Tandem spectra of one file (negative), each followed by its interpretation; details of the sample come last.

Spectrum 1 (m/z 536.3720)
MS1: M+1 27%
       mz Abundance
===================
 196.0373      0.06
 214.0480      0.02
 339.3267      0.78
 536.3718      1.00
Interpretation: A weak lead: LPE 22:0, C27H56NO7P, [M-H]-. Retention 520 s. Energy setting: 21.5.
Peak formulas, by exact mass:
  196.0373 = C5H11NO5P-
  339.3267 = C22H43O2-
  536.3718 = precursor

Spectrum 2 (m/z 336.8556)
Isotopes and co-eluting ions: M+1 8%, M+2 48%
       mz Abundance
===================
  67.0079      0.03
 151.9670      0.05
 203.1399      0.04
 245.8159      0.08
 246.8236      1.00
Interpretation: Reads as inorganic or metal-containing ion. Retention 517 s. Energy setting: 21.5.

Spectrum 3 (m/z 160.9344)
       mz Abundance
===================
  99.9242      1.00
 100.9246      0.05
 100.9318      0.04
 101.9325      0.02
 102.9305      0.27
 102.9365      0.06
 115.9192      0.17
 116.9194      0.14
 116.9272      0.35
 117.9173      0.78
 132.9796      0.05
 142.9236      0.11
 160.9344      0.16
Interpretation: Reads as inorganic or metal-containing ion. The spectrum may be mixed. Retention 518 s. Energy setting: 21.5.

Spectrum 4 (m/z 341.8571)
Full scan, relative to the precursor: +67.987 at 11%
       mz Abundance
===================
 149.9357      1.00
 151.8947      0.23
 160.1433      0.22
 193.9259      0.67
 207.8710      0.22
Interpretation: Reads as inorganic or metal-containing ion. Retention 518 s. Energy setting: 21.5.

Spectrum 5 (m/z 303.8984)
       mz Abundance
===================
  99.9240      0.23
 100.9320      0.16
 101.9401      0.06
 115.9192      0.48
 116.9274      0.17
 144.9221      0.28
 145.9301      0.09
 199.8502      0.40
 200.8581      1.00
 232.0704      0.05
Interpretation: Reads as inorganic or metal-containing ion. Retention 518 s. Energy setting: 21.5.

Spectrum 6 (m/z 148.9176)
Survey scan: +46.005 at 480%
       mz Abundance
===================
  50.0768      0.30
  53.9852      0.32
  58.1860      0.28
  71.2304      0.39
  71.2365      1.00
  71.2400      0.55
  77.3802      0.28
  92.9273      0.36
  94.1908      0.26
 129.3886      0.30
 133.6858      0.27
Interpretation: Reads as inorganic or metal-containing ion. This scan alone may not settle the call. Retention 524 s. Energy setting: 21.5.

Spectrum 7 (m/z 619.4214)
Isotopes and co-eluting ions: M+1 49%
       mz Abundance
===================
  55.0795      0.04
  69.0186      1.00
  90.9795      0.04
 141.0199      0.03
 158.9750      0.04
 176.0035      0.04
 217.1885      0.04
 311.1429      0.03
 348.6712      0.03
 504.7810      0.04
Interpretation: Ion formula probably C36H59O8-. Retention 518 s. Energy setting: 21.5.

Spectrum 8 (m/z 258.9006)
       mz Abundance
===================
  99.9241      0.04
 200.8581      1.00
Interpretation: Reads as inorganic or metal-containing ion. This scan alone may not settle the call. Retention 520 s. Energy setting: 21.5.

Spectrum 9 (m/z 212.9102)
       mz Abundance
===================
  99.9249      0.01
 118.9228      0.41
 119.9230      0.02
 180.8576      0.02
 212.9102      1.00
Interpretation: Reads as inorganic or metal-containing ion. Retention 520 s. Energy setting: 21.5.

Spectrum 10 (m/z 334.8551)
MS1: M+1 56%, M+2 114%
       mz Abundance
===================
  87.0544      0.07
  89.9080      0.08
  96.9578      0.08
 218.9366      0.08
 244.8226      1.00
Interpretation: Reads as inorganic or metal-containing ion. Retention 516 s. Energy setting: 21.5.

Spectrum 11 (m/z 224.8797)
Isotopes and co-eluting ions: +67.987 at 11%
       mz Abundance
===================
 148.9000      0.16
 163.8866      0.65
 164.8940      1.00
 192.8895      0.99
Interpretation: Reads as inorganic or metal-containing ion. Retention 523 s. Energy setting: 21.5.

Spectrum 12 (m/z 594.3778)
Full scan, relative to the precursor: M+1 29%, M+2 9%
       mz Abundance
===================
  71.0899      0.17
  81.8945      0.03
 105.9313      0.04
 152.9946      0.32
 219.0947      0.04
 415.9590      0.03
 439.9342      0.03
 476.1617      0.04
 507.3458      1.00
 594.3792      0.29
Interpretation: C29H57NO9P-; most likely C29H58NO9P as [M-H]-. No structure assigned. Retention 520 s. Energy setting: 21.5.
Peak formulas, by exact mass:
  507.3458 = C26H52O7P-
  594.3792 = precursor

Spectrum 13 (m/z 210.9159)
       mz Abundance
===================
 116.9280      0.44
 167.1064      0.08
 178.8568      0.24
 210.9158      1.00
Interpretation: Reads as inorganic or metal-containing ion. Retention 517 s. Energy setting: 21.5.

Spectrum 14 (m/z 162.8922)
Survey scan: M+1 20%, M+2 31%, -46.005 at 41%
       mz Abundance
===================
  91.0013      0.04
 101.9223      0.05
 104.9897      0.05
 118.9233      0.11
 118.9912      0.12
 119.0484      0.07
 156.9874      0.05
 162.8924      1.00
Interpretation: Reads as inorganic or metal-containing ion. This scan alone may not settle the call. Retention 522 s. Energy setting: 21.5.

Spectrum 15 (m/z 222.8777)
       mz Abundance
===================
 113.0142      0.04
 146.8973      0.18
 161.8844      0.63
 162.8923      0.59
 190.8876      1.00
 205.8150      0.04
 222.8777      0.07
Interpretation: Reads as inorganic or metal-containing ion. Retention 517 s. Energy setting: 21.5.

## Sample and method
Organism: Solanum lycopersicum
MS platform: Thermo Q Exactive Plus Orbitrap
Extract: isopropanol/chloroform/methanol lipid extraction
Treatment: control (no waterlogging)
Strain: Moneymaker
Method: C30 reversed phase, negative mode
Material: roots
This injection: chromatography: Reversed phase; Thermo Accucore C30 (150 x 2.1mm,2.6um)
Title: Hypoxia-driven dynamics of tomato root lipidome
